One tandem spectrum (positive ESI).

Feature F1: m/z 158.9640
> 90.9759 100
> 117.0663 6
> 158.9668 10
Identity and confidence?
Reads as salt cluster ion (C2H2O4Na3+). A better scan would help confirm this. Eluted at 811 s.

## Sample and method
Organism or sample type: Citrus sinensis
Mass spectrometer: maXis 4G
Preparation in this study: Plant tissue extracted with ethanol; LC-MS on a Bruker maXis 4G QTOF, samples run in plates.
Run details: material: Roots; strain: Hamlin
Dataset: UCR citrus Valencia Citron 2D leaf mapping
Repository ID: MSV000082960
